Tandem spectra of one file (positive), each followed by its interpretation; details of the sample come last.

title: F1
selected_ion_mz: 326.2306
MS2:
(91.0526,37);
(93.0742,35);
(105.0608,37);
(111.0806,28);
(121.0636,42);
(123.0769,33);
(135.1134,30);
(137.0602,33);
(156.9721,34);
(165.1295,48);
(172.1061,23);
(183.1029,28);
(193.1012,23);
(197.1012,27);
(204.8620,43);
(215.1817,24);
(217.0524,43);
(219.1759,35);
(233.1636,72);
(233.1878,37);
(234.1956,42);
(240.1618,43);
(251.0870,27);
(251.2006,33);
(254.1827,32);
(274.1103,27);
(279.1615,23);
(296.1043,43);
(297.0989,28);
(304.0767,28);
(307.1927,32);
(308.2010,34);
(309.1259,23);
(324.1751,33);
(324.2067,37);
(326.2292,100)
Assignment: Best ion formula, uncertain: C18H32NO4+. A better scan would help confirm this. It comes off at 225 s.

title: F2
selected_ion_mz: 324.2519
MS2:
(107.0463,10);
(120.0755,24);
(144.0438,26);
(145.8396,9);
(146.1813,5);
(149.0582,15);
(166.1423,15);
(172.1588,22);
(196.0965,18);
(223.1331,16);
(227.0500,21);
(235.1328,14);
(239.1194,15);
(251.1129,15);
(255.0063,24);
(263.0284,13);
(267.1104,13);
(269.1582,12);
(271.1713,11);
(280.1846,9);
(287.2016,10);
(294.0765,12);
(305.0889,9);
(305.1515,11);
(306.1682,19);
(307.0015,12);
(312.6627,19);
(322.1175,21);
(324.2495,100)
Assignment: Best ion formula, uncertain: C17H35NNaO3+. Another ion of the same compound would help confirm this. Much of the strong signal is not assigned to this ion. It comes off at 273 s.

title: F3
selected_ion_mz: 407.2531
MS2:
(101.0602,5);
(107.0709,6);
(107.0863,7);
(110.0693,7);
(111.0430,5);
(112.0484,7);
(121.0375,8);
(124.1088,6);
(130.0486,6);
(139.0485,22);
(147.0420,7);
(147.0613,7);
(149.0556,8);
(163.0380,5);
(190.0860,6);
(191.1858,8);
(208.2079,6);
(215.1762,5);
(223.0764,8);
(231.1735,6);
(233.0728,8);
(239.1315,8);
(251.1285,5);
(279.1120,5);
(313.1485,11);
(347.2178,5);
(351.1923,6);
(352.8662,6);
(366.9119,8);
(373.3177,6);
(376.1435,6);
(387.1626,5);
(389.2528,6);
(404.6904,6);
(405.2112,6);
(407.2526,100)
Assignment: Losses from the precursor: C4H8 to 351.1923. Low-mass fragments fit 107.0863 C8H11+. It comes off at 270 s.

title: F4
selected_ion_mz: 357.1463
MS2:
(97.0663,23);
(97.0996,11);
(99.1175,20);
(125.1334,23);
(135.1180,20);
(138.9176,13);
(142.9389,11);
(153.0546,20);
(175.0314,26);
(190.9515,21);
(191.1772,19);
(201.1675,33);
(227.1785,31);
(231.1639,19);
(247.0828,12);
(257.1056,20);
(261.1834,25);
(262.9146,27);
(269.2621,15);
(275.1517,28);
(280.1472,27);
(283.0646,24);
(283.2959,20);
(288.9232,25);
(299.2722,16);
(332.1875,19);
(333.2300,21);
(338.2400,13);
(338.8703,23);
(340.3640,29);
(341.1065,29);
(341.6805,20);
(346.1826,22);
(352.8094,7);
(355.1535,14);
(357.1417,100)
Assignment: Low-mass fragments fit 135.1180 C10H15+, 125.1334 C9H17+, 99.1175 C7H15+, 97.0996 C7H13+. It comes off at 347 s.

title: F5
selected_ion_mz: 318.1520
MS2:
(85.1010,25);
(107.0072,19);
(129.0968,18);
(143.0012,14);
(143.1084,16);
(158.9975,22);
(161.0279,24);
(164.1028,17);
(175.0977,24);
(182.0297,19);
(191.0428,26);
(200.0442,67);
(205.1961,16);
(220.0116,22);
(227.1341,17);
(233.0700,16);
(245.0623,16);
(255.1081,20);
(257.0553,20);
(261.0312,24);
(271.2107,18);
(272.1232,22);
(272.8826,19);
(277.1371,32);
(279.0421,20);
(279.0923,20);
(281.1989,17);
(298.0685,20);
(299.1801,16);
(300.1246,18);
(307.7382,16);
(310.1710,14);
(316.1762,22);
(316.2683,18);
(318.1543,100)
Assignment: Low-mass fragments fit 143.1084 C8H15O2+, 85.1010 C6H13+. It comes off at 267 s.

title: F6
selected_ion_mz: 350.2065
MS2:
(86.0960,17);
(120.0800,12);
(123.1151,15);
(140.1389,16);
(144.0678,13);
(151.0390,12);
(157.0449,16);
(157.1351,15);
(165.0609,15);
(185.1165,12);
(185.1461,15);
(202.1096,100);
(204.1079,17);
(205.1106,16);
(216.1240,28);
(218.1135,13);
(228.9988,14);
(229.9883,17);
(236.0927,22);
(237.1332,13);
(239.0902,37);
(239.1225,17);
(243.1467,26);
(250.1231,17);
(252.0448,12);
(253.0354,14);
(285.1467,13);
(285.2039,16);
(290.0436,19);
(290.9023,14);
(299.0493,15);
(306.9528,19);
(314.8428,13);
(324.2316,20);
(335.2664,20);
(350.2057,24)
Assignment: Low-mass fragments fit 86.0960 C5H12N+. Ranked ion formulas (unconfirmed): C16H33NO5P+, score 0.09. It comes off at 166 s.

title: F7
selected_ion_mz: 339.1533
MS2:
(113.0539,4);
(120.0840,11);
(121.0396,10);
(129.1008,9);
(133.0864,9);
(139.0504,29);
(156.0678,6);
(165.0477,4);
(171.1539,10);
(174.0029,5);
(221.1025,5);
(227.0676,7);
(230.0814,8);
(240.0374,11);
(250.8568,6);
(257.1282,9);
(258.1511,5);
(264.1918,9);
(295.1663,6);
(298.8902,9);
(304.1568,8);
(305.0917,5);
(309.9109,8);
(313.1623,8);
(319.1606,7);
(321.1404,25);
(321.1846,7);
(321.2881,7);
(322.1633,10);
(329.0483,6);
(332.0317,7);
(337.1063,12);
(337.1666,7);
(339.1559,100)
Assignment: Best ion formula, uncertain: C14H24N2NaO6+. Another ion of the same compound would help confirm this. It comes off at 152 s.

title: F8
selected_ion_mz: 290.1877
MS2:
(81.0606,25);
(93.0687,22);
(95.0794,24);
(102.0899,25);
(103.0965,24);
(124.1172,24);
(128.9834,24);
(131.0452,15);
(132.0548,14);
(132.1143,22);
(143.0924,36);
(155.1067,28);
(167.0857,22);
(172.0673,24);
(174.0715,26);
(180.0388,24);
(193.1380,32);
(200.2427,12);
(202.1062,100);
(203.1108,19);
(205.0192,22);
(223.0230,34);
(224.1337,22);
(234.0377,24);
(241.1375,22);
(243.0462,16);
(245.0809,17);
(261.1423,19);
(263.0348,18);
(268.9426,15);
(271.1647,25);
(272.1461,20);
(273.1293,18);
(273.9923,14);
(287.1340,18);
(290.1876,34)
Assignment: Low-mass fragments fit 132.1143 C5H14N3O+, 103.0965 C3H11N4+. It comes off at 150 s.

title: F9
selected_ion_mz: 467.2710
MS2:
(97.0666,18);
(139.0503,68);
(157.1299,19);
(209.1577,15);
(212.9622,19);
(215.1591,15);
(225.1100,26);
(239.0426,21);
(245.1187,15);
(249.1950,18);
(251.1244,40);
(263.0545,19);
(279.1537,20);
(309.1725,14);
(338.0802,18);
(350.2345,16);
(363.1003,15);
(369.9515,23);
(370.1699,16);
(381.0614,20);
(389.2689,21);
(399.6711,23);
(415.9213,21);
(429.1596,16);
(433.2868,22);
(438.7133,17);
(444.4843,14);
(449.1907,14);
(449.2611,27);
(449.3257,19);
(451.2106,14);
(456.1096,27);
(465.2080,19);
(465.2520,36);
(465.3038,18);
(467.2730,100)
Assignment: Losses from the precursor: H2O to 449.2611, H2S to 433.2868. Low-mass fragments fit 97.0666 C6H9O+. It comes off at 243 s.

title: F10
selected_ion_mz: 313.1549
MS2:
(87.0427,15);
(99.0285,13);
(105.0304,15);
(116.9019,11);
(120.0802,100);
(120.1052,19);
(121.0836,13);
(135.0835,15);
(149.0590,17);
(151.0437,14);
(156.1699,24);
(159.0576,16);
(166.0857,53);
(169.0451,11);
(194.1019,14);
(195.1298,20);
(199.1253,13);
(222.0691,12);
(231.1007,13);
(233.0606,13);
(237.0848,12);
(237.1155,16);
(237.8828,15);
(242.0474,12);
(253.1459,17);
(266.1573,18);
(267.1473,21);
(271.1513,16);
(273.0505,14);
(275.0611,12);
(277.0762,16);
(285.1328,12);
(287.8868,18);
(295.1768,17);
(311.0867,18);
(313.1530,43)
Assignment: Likely formula C18H20N2O3 ([M+H]+, ion C18H21N2O3+). It comes off at 167 s.

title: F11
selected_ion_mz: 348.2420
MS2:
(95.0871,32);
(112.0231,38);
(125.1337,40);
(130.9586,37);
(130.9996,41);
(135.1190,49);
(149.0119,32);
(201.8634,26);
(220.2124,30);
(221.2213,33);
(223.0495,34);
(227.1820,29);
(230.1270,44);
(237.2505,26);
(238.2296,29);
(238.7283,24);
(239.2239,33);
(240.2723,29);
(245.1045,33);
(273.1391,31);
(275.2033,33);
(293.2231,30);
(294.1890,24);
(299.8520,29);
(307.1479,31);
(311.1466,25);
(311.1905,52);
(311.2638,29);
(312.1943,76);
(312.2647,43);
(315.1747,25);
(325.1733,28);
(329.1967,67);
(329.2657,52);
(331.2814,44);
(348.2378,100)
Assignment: Losses from the precursor: HCl to 312.2647. Low-mass fragments fit 125.1337 C9H17+, 95.0871 C7H11+. It comes off at 407 s.

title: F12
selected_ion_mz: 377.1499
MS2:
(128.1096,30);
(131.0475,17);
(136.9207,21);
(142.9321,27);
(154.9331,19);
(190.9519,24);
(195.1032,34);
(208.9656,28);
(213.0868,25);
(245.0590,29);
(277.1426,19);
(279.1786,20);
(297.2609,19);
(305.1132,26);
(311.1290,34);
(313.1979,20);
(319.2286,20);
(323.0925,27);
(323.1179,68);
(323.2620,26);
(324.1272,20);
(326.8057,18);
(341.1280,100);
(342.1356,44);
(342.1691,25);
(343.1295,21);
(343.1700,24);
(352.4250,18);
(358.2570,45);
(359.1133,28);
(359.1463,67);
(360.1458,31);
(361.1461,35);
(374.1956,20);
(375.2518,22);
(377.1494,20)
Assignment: Losses from the precursor: 2 H2O to 341.1280, 3 H2O to 323.1179. It comes off at 328 s.

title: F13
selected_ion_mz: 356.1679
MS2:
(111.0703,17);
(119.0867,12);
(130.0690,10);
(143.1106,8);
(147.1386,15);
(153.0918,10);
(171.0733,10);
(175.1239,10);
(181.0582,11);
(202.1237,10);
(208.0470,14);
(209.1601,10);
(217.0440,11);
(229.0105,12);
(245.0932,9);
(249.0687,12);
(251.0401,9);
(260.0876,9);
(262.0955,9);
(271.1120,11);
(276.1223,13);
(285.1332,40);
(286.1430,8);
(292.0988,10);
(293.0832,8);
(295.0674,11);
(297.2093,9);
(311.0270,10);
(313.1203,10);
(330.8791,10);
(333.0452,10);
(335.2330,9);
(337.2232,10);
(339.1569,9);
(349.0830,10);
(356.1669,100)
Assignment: Losses from the precursor: C8H13NO5 to 153.0918. Low-mass fragments fit 147.1386 C8H19O2+. It comes off at 167 s.

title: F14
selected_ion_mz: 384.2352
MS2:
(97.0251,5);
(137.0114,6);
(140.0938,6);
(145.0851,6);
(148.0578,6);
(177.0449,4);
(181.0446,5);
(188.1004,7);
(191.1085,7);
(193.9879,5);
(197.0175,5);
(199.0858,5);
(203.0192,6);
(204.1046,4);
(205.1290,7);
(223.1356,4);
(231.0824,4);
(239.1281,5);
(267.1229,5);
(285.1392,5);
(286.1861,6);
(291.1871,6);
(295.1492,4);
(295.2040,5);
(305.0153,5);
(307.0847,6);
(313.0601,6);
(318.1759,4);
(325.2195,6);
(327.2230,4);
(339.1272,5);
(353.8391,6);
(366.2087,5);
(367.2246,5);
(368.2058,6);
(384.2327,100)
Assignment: Ion formula C18H35NNaO6+; adduct and structure open. Another ion of the same compound would help confirm this. It comes off at 197 s.

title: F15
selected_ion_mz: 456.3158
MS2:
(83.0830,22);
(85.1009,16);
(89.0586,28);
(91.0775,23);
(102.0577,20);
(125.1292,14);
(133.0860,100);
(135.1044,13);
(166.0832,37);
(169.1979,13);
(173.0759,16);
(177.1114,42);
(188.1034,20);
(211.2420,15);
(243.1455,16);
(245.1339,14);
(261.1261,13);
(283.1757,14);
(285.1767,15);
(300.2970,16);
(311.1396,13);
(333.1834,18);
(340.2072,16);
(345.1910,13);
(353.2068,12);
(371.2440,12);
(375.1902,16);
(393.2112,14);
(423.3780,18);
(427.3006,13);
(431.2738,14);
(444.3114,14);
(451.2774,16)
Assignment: Low-mass fragments fit 89.0586 C4H9O2+, 85.1009 C6H13+. It comes off at 448 s.

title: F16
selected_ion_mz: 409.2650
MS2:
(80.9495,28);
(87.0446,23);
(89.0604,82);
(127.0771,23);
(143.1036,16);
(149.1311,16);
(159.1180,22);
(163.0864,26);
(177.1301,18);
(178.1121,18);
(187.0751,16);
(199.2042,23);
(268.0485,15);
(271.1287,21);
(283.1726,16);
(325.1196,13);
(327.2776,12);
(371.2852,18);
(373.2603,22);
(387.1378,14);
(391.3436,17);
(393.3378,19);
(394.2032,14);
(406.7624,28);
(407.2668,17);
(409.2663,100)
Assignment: Low-mass fragments fit 127.0771 C7H11O2+, 89.0604 C4H9O2+, 87.0446 C4H7O2+. It comes off at 412 s.

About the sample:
Sample origin: Homo sapiens
Instrument: maXis
Time: Week 7
Method: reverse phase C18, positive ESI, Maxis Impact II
Material: skin swab, chest
Clinical group: healthy
Study: Lululemon clothes study
Repository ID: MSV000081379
